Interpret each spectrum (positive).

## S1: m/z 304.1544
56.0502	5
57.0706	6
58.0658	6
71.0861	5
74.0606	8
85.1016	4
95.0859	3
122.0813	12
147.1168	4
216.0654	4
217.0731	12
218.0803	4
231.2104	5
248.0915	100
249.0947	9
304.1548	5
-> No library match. Formula: undetermined. Low-mass fragments fit 122.0813 C4H12NO3+, 74.0606 C3H8NO+. Retention 4.6 min.

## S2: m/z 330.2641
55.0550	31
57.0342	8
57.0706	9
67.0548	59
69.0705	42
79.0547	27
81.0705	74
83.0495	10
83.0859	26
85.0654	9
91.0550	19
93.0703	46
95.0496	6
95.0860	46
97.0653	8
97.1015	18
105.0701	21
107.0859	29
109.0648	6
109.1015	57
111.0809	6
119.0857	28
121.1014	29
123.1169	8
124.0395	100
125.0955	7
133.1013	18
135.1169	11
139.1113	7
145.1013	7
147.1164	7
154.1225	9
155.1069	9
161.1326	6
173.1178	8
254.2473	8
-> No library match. Formula: undetermined. Low-mass fragments fit 173.1178 C9H17O3+, 155.1069 C9H15O2+, 154.1225 C9H16NO+, 124.0395 C6H6NO2+, 123.1169 C9H15+, 119.0857 C9H11+, 111.0809 C7H11O+, 109.1015 C8H13+, 109.0648 C7H9O+, 107.0859 C8H11+, 105.0701 C8H9+, 97.1015 C7H13+, 97.0653 C6H9O+, 95.0860 C7H11+, 95.0496 C6H7O+, 93.0703 C7H9+, 85.0654 C5H9O+, 83.0859 C6H11+, 83.0495 C5H7O+, 81.0705 C6H9+, 79.0547 C6H7+, 67.0548 C5H7+. Retention 4.9 min.

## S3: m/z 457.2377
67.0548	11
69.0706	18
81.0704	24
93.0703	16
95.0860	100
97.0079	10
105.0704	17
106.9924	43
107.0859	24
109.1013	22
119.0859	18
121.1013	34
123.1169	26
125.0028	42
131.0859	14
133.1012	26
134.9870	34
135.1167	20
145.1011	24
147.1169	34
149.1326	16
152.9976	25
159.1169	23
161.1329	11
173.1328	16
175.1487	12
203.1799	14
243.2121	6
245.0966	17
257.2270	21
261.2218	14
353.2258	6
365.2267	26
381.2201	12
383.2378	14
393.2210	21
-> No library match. Formula: undetermined. Low-mass fragments fit 173.1328 C13H17+, 161.1329 C12H17+, 159.1169 C12H15+, 149.1326 C11H17+, 147.1169 C11H15+, 145.1011 C11H13+, 131.0859 C10H11+, 123.1169 C9H15+, 119.0859 C9H11+, 109.1013 C8H13+, 107.0859 C8H11+, 105.0704 C8H9+, 95.0860 C7H11+, 93.0703 C7H9+, 81.0704 C6H9+, 67.0548 C5H7+. Retention 4.4 min.

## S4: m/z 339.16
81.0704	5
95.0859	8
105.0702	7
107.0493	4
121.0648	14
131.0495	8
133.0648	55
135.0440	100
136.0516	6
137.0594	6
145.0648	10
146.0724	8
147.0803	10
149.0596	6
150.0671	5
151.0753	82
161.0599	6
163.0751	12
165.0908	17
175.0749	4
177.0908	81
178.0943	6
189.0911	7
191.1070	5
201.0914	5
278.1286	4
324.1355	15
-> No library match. Formula: undetermined. Low-mass fragments fit 147.0803 C10H11O+, 121.0648 C8H9O+, 105.0702 C8H9+, 95.0859 C7H11+, 81.0704 C6H9+. Retention 4.5 min.

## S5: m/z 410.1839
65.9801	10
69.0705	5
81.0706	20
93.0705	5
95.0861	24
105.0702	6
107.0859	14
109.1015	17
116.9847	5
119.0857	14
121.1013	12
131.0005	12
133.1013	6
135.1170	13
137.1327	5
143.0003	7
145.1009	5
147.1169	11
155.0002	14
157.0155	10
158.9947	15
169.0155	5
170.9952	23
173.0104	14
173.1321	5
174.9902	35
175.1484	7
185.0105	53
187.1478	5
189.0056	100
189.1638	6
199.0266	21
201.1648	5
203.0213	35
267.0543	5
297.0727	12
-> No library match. Formula: undetermined. Low-mass fragments fit 147.1169 C11H15+, 137.1327 C10H17+, 119.0857 C9H11+, 109.1015 C8H13+, 107.0859 C8H11+, 105.0702 C8H9+, 95.0861 C7H11+, 93.0705 C7H9+. Retention 4.9 min.

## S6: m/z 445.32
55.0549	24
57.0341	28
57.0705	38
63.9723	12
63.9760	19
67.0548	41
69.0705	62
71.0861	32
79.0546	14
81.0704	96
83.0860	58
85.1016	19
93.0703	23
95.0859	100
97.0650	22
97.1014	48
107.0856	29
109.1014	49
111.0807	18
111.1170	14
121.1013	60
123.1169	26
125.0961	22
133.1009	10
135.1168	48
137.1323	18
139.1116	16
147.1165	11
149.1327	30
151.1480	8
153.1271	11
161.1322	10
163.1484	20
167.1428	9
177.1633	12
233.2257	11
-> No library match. Formula: undetermined. Low-mass fragments fit 167.1428 C11H19O+, 163.1484 C12H19+, 153.1271 C10H17O+, 151.1480 C11H19+, 149.1327 C11H17+, 147.1165 C11H15+, 139.1116 C9H15O+, 137.1323 C10H17+, 125.0961 C8H13O+, 123.1169 C9H15+, 111.1170 C8H15+, 111.0807 C7H11O+, 109.1014 C8H13+, 107.0856 C8H11+, 97.1014 C7H13+, 97.0650 C6H9O+, 95.0859 C7H11+, 93.0703 C7H9+, 85.1016 C6H13+, 83.0860 C6H11+, 81.0704 C6H9+, 79.0546 C6H7+, 71.0861 C5H11+, 69.0705 C5H9+, 67.0548 C5H7+. Retention 5.2 min.

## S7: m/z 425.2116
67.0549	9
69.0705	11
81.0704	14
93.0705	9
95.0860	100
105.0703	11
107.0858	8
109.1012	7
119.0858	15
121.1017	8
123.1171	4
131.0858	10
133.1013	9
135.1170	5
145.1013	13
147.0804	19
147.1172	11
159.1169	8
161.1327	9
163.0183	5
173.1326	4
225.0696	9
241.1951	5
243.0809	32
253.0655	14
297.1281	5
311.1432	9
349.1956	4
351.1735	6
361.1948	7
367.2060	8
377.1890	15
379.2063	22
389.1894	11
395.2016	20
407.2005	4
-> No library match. Formula: undetermined. Low-mass fragments fit 161.1327 C12H17+, 159.1169 C12H15+, 147.1172 C11H15+, 145.1013 C11H13+, 131.0858 C10H11+, 119.0858 C9H11+, 109.1012 C8H13+, 107.0858 C8H11+, 105.0703 C8H9+, 95.0860 C7H11+, 93.0705 C7H9+, 81.0704 C6H9+, 69.0705 C5H9+. Retention 4.4 min.

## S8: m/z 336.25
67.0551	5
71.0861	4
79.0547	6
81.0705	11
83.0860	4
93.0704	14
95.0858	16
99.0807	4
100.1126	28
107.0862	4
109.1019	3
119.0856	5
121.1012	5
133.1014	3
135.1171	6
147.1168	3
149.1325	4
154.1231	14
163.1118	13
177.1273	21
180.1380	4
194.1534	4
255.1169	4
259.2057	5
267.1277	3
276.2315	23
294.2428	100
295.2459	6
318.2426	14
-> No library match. Formula: undetermined. Low-mass fragments fit 154.1231 C9H16NO+, 119.0856 C9H11+, 100.1126 C6H14N+, 95.0858 C7H11+, 93.0704 C7H9+, 79.0547 C6H7+. Retention 4.9 min.

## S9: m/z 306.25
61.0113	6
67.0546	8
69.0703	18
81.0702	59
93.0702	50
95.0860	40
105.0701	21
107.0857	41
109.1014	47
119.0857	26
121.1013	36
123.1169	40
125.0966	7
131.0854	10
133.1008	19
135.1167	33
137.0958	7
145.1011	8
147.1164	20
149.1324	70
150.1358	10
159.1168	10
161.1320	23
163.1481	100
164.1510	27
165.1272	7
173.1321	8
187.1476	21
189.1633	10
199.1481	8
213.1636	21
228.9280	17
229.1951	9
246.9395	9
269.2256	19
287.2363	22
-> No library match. Formula: undetermined. Low-mass fragments fit 123.1169 C9H15+, 109.1014 C8H13+, 105.0701 C8H9+, 95.0860 C7H11+, 93.0702 C7H9+, 81.0702 C6H9+, 69.0703 C5H9+, 67.0546 C5H7+. Retention 3.7 min.

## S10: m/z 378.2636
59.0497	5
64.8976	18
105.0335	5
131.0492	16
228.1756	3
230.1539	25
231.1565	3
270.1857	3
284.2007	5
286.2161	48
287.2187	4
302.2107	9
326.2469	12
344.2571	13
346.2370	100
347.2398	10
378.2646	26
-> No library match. Formula: undetermined. Low-mass fragments fit 59.0497 C3H7O+. Retention 3.5 min.

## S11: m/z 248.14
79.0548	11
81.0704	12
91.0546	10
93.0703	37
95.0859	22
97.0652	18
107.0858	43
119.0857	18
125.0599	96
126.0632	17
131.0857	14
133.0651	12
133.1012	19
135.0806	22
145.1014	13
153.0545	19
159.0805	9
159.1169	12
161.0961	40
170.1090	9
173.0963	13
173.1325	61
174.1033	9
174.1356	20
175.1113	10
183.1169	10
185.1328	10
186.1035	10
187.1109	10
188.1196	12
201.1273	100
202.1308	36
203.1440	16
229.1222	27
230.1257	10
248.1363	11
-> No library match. Formula: undetermined. Low-mass fragments fit 173.1325 C13H17+, 159.1169 C12H15+, 145.1014 C11H13+, 135.0806 C9H11O+, 131.0857 C10H11+, 125.0599 C7H9O2+, 119.0857 C9H11+, 107.0858 C8H11+, 97.0652 C6H9O+, 95.0859 C7H11+, 93.0703 C7H9+, 91.0546 C7H7+, 81.0704 C6H9+, 79.0548 C6H7+. Retention 4.5 min.

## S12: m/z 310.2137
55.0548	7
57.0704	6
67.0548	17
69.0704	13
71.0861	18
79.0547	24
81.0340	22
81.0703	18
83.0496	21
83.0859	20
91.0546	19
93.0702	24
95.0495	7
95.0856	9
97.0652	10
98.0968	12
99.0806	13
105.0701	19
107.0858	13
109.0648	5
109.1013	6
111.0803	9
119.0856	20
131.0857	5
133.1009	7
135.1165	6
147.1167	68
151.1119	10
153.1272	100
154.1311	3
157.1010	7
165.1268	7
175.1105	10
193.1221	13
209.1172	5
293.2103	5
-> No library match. Formula: undetermined. Low-mass fragments fit 157.1010 C12H13+, 153.1272 C10H17O+, 151.1119 C10H15O+, 147.1167 C11H15+, 119.0856 C9H11+, 111.0803 C7H11O+, 109.1013 C8H13+, 109.0648 C7H9O+, 107.0858 C8H11+, 105.0701 C8H9+, 99.0806 C6H11O+, 98.0968 C6H12N+, 97.0652 C6H9O+, 95.0856 C7H11+, 95.0495 C6H7O+, 93.0702 C7H9+, 91.0546 C7H7+, 83.0859 C6H11+, 83.0496 C5H7O+, 81.0703 C6H9+, 81.0340 C5H5O+, 79.0547 C6H7+, 71.0861 C5H11+, 69.0704 C5H9+, 67.0548 C5H7+, 57.0704 C4H9+, 55.0548 C4H7+. Possible markers: 91.0546 (benzyl or tropylium). Retention 4.7 min.

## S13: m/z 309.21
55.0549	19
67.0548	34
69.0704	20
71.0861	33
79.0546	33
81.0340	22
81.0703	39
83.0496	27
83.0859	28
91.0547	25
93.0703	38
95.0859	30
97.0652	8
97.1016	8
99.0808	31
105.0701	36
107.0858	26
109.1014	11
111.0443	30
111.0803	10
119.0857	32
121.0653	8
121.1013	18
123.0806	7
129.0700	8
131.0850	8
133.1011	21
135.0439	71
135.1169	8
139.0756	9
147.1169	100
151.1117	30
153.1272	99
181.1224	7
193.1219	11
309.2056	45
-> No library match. Formula: undetermined. Low-mass fragments fit 147.1169 C11H15+, 119.0857 C9H11+, 109.1014 C8H13+, 107.0858 C8H11+, 105.0701 C8H9+, 99.0808 C6H11O+, 97.1016 C7H13+, 97.0652 C6H9O+, 95.0859 C7H11+, 93.0703 C7H9+, 91.0547 C7H7+, 83.0859 C6H11+, 83.0496 C5H7O+, 81.0703 C6H9+, 81.0340 C5H5O+, 79.0546 C6H7+, 71.0861 C5H11+, 69.0704 C5H9+, 67.0548 C5H7+. Possible markers: 91.0547 (benzyl or tropylium). Retention 4.7 min.

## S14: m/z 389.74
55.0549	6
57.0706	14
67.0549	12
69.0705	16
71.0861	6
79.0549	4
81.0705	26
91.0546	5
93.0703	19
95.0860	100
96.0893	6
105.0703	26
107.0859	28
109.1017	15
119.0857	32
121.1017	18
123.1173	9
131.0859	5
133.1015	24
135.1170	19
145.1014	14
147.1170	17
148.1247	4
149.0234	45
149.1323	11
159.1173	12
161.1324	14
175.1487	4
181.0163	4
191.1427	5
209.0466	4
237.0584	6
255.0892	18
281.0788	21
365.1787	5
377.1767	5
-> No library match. Formula: undetermined. Low-mass fragments fit 161.1324 C12H17+, 159.1173 C12H15+, 149.1323 C11H17+, 147.1170 C11H15+, 145.1014 C11H13+, 131.0859 C10H11+, 123.1173 C9H15+, 119.0857 C9H11+, 109.1017 C8H13+, 107.0859 C8H11+, 105.0703 C8H9+, 95.0860 C7H11+, 93.0703 C7H9+, 91.0546 C7H7+, 81.0705 C6H9+, 71.0861 C5H11+, 69.0705 C5H9+, 67.0549 C5H7+. Retention 4.4 min.

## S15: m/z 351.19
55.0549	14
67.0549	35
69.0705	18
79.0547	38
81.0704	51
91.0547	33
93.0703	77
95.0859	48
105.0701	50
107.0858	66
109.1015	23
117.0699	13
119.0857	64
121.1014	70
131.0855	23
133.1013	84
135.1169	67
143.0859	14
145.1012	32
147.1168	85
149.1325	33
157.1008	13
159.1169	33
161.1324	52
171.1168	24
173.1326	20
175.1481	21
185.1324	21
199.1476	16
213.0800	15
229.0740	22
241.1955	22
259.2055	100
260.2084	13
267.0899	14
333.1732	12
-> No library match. Formula: undetermined. Low-mass fragments fit 173.1326 C13H17+, 171.1168 C13H15+, 161.1324 C12H17+, 159.1169 C12H15+, 149.1325 C11H17+, 147.1168 C11H15+, 145.1012 C11H13+, 143.0859 C11H11+, 131.0855 C10H11+, 119.0857 C9H11+, 117.0699 C9H9+, 109.1015 C8H13+, 107.0858 C8H11+, 105.0701 C8H9+, 95.0859 C7H11+, 93.0703 C7H9+, 91.0547 C7H7+, 81.0704 C6H9+, 79.0547 C6H7+, 69.0705 C5H9+. Possible markers: 91.0547 (benzyl or tropylium). Retention 4.9 min.

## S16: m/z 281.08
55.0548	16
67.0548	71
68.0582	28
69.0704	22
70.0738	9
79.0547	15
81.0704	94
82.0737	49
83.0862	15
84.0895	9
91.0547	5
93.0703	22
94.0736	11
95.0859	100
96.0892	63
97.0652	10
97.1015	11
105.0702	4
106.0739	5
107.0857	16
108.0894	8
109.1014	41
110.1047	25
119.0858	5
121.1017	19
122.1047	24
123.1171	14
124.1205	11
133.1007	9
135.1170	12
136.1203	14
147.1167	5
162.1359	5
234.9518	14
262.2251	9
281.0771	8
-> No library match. Formula: undetermined. Low-mass fragments fit 123.1171 C9H15+, 119.0858 C9H11+, 109.1014 C8H13+, 107.0857 C8H11+, 97.1015 C7H13+, 97.0652 C6H9O+, 95.0859 C7H11+, 93.0703 C7H9+, 83.0862 C6H11+, 81.0704 C6H9+, 79.0547 C6H7+, 69.0704 C5H9+, 67.0548 C5H7+, 55.0548 C4H7+. Retention 4.1 min.

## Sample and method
Source: Euphorbiaceae
Acquired on: Q-Exactive Plus
Preparation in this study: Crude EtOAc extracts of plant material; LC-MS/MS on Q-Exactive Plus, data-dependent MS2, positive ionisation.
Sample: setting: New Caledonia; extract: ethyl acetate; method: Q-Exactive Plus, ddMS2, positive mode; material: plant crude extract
Study: New Caledonian Euphorbiaceae part2
